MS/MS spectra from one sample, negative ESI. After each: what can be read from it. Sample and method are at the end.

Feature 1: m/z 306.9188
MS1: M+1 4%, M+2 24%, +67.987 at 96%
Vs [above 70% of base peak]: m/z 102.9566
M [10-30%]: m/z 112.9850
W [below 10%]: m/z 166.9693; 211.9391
Reads as inorganic or metal-containing ion. (p = 0.65). Eluted at 276 s. Energy setting: 30.

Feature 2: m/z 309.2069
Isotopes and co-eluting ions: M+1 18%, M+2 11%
Vs [above 70% of base peak]: m/z 104.9536
S [30-70%]: m/z 152.0839 [C9H12O2-•]; 209.1543 [C13H21O2- (C5H8O2 lost)]; 291.1958 [C18H27O3- (H2O lost)]
M [10-30%]: m/z 126.9047; 155.1073 [C9H15O2- (C9H14O2 lost)]; 171.1025 [C9H15O3- (C9H14O lost)]; 199.8003; 292.7498
Ion formula probably C18H29O4-. Likely class: Fatty Acyls. (p = 0.89). Eluted at 277 s. Energy setting: 30.

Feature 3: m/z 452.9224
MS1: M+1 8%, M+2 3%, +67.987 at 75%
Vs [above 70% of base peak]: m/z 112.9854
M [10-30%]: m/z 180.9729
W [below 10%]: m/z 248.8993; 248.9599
Reads as inorganic or metal-containing ion. (p = 0.80). Eluted at 277 s. Energy setting: 30.

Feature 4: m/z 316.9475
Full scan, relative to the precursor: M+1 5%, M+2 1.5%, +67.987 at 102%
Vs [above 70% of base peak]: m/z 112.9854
Reads as inorganic or metal-containing ion. This scan alone may not settle the call. (p = 0.78). Eluted at 277 s. Energy setting: 30.

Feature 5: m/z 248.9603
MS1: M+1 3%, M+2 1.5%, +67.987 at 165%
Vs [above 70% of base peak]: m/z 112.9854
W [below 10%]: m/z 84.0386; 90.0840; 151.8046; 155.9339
Reads as inorganic or metal-containing ion. (p = 0.65). Eluted at 277 s. Energy setting: 30.

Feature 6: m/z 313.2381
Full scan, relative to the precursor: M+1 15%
Vs [above 70% of base peak]: m/z 313.2383 [C18H33O4- precursor]
S [30-70%]: m/z 201.1129 [C10H17O4- (C8H16 lost)]
M [10-30%]: m/z 75.0084 [C2H3O3-]; 126.9047; 129.0918 [C7H13O2- (C11H20O2 lost)]; 171.1025 [C9H15O3- (C9H18O lost)]; 183.1387 [C11H19O2- (C7H14O2 lost)]; 255.2327 [C16H31O2- (C2H2O2 lost)]; 277.2170 [C18H29O2- (2 H2O lost)]; 295.2277 [C18H31O3- (H2O lost)]
Likely the lipid FA 18:1;O2 (C18H34O4, [M-H]-). (p = 0.76). Eluted at 278 s. Energy setting: 30.

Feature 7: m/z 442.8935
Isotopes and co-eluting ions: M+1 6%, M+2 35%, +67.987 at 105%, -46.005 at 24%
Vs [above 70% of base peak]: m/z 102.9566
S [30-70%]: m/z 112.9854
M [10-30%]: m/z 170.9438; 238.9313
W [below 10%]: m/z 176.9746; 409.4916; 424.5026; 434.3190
Reads as inorganic or metal-containing ion. (p = 0.80). Eluted at 279 s. Energy setting: 30.

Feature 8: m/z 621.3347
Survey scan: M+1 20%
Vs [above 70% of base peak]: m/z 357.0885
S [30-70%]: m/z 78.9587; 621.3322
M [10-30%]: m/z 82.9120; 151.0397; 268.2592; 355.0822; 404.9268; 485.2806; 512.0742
Tentative formulas, best first: C37H50O6P- (60% of fragment height); C30H55O9P2- (60% of fragment height). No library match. Eluted at 279 s. Energy setting: 30.

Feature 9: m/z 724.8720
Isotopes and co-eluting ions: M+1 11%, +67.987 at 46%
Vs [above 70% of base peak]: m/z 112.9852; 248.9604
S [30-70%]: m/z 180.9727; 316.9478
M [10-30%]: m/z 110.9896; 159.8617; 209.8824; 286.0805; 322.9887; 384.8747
Likely salt cluster ion: C11H7O18F6Na8-. (p = 0.87). Eluted at 279 s. Energy setting: 30.

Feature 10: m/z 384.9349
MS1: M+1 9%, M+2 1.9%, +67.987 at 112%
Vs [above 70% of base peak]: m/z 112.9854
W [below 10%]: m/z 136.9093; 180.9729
Likely salt cluster ion: C6O6F9Na2-. (p = 0.96). Eluted at 280 s. Energy setting: 30.

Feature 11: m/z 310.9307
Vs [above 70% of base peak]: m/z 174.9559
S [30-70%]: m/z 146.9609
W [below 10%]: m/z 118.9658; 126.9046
Reads as inorganic or metal-containing ion. (p = 0.80) The spectrum may be mixed. Eluted at 280 s. Energy setting: 30.

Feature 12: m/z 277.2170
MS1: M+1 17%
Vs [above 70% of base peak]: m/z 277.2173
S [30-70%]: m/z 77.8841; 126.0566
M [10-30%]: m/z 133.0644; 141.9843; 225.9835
Ion formula probably C18H29O2-. This scan alone may not settle the call. Eluted at 280 s. Energy setting: 30.

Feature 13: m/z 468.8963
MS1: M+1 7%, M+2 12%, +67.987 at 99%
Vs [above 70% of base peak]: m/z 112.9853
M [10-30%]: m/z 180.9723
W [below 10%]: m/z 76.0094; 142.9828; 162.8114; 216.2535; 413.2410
Reads as inorganic or metal-containing ion. (p = 0.65). Eluted at 281 s. Energy setting: 30.

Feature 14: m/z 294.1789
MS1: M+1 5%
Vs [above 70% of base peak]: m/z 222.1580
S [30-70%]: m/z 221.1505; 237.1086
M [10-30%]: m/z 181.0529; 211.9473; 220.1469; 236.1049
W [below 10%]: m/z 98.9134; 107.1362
The ion is C17H25O4-. What was isolated is the M+1 isotope of that ion. Eluted at 281 s. Energy setting: 30.

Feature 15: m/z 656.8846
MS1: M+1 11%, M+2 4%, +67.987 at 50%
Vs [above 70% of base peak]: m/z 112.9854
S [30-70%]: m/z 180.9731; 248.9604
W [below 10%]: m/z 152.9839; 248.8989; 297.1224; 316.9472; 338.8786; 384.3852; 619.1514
Reads as inorganic or metal-containing ion. (p = 0.80). Eluted at 282 s. Energy setting: 30.

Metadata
Source: Helicoverpa armigera
Acquired on: Thermo Fusion Tribrid Orbitrap
Time: early response (0.5-6 h)
Material: whole larvae
Medium: artificial diet
Method: negative mode
Treatment: artificial diet (control)
Sample: sample source: Early
Project: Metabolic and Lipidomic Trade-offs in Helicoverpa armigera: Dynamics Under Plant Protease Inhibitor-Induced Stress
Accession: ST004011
